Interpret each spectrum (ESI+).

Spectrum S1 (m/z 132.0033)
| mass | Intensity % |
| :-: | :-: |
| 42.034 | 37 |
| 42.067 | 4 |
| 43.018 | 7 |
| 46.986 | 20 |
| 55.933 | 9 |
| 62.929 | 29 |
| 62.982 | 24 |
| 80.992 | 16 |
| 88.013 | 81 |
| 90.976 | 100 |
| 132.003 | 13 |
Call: Likely inorganic or metal-containing ion. This scan alone may not settle the call. Elutes at 9.8 min.

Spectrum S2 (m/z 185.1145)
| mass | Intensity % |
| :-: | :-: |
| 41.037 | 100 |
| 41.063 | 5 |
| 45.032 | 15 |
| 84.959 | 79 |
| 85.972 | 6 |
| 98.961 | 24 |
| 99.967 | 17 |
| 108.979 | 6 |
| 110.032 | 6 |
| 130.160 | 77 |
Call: Likely inorganic or metal-containing ion. This scan alone may not settle the call. Elutes at 9.8 min.

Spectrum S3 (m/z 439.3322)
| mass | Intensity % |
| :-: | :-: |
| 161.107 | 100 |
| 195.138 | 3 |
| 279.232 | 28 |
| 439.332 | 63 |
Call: Likely formula C28H42N2O2 ([M+H]+, ion C28H43N2O2+). Elutes at 10.0 min.
Annotated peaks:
- 439.332: C28H43N2O2+ precursor
- 279.232: C18H31O2+
- 161.107: C10H13N2+

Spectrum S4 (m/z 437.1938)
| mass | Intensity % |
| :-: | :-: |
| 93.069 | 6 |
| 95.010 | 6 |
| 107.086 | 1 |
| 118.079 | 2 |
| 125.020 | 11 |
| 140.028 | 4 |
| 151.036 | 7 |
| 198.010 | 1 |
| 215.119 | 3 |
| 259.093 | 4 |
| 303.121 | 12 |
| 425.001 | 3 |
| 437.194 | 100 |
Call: Ion formula probably C24H30NaO6+. This scan alone may not settle the call. Elutes at 10.1 min.
Chance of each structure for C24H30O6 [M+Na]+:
- Eplerenone, COC(=O)C1CC2=CC(=O)CCC2(C)C23OC2CC2(C)C(CCC24CCC(=O)O4)C13 (14%)
- something else (86%)
Annotated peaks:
- 437.194: C24H30NaO6+ precursor
- 259.093: C13H16NaO4+
- 151.036: C6H8NaO3+
- 125.020: C4H6NaO3+
- 107.086: C8H11+
- 95.010: C3H4NaO2+
- 93.069: C7H9+

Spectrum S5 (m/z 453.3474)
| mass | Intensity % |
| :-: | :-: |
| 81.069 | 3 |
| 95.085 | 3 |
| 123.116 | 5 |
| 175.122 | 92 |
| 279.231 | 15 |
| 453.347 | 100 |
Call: Ion formula probably C29H45N2O2+. Elutes at 10.2 min.
Annotated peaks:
- 453.347: C29H45N2O2+ precursor
- 279.231: C18H31O2+
- 175.122: C11H15N2+
- 123.116: C9H15+

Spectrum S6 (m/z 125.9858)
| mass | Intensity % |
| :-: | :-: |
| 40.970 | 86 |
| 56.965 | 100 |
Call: Likely inorganic or metal-containing ion. This scan alone may not settle the call. Elutes at 10.3 min.

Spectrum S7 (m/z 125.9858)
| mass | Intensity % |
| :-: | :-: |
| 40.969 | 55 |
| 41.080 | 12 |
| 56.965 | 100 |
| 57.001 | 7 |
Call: Likely inorganic or metal-containing ion. This scan alone may not settle the call. Elutes at 10.4 min.

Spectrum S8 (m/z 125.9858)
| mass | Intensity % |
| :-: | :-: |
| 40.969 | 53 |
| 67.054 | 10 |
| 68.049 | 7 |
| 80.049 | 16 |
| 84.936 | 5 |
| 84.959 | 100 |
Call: Likely inorganic or metal-containing ion. Elutes at 10.6 min.

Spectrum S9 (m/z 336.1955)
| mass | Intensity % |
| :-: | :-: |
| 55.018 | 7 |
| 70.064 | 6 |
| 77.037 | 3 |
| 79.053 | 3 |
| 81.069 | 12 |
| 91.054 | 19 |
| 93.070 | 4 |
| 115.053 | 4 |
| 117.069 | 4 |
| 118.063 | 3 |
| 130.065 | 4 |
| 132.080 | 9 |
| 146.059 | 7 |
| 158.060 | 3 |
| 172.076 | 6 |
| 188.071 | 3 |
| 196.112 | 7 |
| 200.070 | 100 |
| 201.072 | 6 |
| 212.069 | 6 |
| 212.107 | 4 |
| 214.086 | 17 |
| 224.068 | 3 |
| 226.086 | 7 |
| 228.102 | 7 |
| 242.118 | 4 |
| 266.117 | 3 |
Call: [M+H]+ of C22H25NO2; a weak lead is CC=CC1Oc2c(-c3ccccc3)c[nH]c(=O)c2C2C(C)CCCC12 or something close to it. Elutes at 10.7 min.
Chance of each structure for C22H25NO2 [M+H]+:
- CC=CC1Oc2c(-c3ccccc3)c[nH]c(=O)c2C2C(C)CCCC12 (23%)
- CC1CCCC2C=CC(C)C3(C(=O)NC=C(c4ccccc4)C3=O)C12 (13%)
- CC=CC1Oc2c(-c3ccccc3)c[nH]c(=O)c2C2CC(C)CCC12 (3%)
- C=C1CC(C)CC2(C)C(C)Oc3c(-c4ccccc4)c[nH]c(=O)c3C12 (in silico) (3%)
- something else (58%)
Annotated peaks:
- 242.118: C15H16NO2+ loss of C7H10
- 228.102: C14H14NO2+
- 226.086: C14H12NO2+
- 214.086: C13H12NO2+
- 212.107: C14H14NO+
- 212.069: C13H10NO2+
- 200.070: C12H10NO2+
- 196.112: C14H14N+
- 172.076: C11H10NO+
- 146.059: C9H8NO+
- 132.080: C9H10N+
- 130.065: C9H8N+
- 115.053: C9H7+
- 91.054: C7H7+
- 81.069: C6H9+
- 70.064: C4H8N+
- 55.018: C3H3O+

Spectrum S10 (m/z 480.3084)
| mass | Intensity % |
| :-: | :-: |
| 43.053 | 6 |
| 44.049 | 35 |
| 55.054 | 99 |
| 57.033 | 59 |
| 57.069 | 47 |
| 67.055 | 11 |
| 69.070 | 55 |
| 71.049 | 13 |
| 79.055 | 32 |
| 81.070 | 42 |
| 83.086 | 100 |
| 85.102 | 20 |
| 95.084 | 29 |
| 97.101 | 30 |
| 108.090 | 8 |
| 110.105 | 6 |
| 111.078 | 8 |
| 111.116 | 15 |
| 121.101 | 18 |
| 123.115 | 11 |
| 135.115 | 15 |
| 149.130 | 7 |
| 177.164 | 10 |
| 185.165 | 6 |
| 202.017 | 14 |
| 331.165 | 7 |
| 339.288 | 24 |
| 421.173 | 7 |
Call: Probably LPE 18:1, C23H46NO7P, as [M+H]+. Elutes at 10.8 min.
Annotated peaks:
- 339.288: C21H39O3+
- 177.164: C13H21+
- 121.101: C9H13+
- 111.116: C8H15+
- 97.101: C7H13+
- 95.084: C7H11+
- 85.102: C6H13+
- 83.086: C6H11+
- 81.070: C6H9+
- 79.055: C6H7+
- 71.049: C4H7O+
- 69.070: C5H9+
- 67.055: C5H7+
- 57.069: C4H9+
- 57.033: C3H5O+
- 55.054: C4H7+
- 44.049: C2H6N+

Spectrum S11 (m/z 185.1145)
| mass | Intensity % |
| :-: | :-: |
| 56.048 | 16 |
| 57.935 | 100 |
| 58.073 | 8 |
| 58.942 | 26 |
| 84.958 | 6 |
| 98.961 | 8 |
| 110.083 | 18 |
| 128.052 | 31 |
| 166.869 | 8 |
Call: Likely inorganic or metal-containing ion. This scan alone may not settle the call. Elutes at 11.1 min.

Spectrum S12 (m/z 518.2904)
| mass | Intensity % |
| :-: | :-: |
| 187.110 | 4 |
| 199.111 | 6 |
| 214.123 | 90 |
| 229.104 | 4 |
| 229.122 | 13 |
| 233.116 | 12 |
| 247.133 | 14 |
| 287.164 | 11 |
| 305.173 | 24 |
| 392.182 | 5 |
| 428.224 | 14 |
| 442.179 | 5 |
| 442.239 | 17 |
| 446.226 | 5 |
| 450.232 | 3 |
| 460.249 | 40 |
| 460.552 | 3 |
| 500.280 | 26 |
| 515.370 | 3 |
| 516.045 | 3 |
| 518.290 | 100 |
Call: Likely formula C32H39NO5 ([M+H]+, ion C32H40NO5+). Likely class: Naphthopyrans. Elutes at 11.1 min.
Annotated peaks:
- 518.290: C32H40NO5+ precursor
- 500.280: C32H38NO4+ loss of H2O
- 460.249: C29H34NO4+ loss of C3H6O
- 442.239: C29H32NO3+ loss of C3H8O2
- 428.224: C28H30NO3+ loss of C4H10O2
- 392.182: C24H26NO4+
- 305.173: C18H25O4+
- 287.164: C18H23O3+
- 247.133: C15H19O3+
- 233.116: C14H17O3+
- 229.122: C15H17O2+
- 214.123: C14H16NO+
- 199.111: C14H15O+

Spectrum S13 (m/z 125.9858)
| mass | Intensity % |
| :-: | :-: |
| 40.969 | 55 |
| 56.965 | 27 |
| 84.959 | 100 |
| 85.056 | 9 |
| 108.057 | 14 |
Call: Likely inorganic or metal-containing ion. Elutes at 11.2 min.

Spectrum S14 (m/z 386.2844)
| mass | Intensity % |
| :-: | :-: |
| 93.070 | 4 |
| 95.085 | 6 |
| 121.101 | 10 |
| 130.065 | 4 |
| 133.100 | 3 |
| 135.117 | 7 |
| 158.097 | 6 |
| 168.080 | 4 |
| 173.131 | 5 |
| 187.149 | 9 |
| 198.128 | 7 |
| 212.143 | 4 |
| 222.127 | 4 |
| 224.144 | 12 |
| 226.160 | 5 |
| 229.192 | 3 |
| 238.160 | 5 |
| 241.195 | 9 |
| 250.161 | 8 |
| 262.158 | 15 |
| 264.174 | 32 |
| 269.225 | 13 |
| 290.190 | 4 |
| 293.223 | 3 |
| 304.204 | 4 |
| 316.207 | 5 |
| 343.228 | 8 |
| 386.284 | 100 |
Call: Likely formula C28H35N ([M+H]+, ion C28H36N+). Elutes at 11.2 min.
Annotated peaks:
- 386.284: C28H36N+ precursor
- 316.207: C23H26N+ loss of C5H10
- 304.204: C22H26N+ loss of C6H10
- 293.223: C22H29+ loss of C6H7N
- 290.190: C21H24N+ loss of C7H12
- 269.225: C20H29+
- 264.174: C19H22N+
- 262.158: C19H20N+
- 241.195: C18H25+
- 238.160: C17H20N+
- 226.160: C16H20N+
- 224.144: C16H18N+
- 222.127: C16H16N+
- 212.143: C15H18N+
- 198.128: C14H16N+
- 187.149: C14H19+
- 173.131: C13H17+
- 168.080: C12H10N+
- 158.097: C11H12N+
- 135.117: C10H15+
- 133.100: C10H13+
- 130.065: C9H8N+
- 121.101: C9H13+
- 95.085: C7H11+
- 93.070: C7H9+

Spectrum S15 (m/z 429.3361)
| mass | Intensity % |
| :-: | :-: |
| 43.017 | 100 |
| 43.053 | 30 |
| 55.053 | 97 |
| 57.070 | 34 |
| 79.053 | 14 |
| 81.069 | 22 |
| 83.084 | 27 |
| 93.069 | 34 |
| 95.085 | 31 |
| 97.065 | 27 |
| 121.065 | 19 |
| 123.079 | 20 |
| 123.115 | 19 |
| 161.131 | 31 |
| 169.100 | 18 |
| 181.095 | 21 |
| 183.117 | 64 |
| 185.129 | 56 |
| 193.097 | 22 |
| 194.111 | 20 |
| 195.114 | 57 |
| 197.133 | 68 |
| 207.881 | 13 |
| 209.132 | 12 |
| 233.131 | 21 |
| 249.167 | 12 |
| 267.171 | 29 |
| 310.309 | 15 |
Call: Ion formula probably C28H45O3+. Elutes at 11.3 min.
Annotated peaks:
- 233.131: C18H17+
- 209.132: C16H17+
- 197.133: C15H17+
- 183.117: C14H15+
- 169.100: C13H13+
- 161.131: C12H17+
- 123.079: C8H11O+
- 121.065: C8H9O+
- 97.065: C6H9O+
- 95.085: C7H11+
- 93.069: C7H9+
- 81.069: C6H9+
- 79.053: C6H7+
- 57.070: C4H9+
- 55.053: C4H7+
- 43.053: C3H7+
- 43.017: C2H3O+

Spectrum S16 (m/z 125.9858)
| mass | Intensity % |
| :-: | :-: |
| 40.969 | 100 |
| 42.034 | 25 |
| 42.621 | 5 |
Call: Likely inorganic or metal-containing ion. This scan alone may not settle the call. Elutes at 11.4 min.

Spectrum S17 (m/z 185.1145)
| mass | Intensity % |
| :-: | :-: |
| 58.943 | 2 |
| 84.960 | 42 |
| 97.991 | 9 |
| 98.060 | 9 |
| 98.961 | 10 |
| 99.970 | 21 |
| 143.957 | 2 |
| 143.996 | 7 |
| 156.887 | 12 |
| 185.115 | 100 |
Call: Likely inorganic or metal-containing ion. Elutes at 11.5 min.

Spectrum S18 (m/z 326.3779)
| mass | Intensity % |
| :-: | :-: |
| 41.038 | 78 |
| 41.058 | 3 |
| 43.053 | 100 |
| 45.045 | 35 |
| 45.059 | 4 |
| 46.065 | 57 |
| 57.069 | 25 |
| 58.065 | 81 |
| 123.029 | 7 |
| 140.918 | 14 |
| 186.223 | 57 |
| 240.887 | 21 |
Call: [M]+ of C22H48N; a weak lead is Didecyl-dimethylammonium, CCCCCCCCCC[N+](C)(C)CCCCCCCCCC or something close to it. Likely class: Organonitrogen compounds. Elutes at 11.5 min.
Chance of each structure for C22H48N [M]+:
- Didecyl-dimethylammonium, CCCCCCCCCC[N+](C)(C)CCCCCCCCCC (69%)
- something else (31%)
Annotated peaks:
- 58.065: C3H8N+
- 57.069: C4H9+
- 46.065: C2H8N+
- 43.053: C3H7+
- 41.038: C3H5+

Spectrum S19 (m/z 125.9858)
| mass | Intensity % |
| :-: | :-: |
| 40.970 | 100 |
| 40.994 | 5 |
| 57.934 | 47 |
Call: Likely inorganic or metal-containing ion. This scan alone may not settle the call. Elutes at 11.5 min.

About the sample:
Source: Aspergillus section Flavi
MS platform: Agilent Quadrupole Time-of-Flight LC/MS
Preparation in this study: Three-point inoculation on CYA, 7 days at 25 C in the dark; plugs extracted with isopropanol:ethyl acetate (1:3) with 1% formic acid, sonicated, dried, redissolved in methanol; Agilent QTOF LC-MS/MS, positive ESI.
Run details: medium: Czapek yeast agar (CYA); extract: isopropanol:ethyl acetate (1:3) with 1% formic acid; time: 7 days; material: agar culture plugs
Data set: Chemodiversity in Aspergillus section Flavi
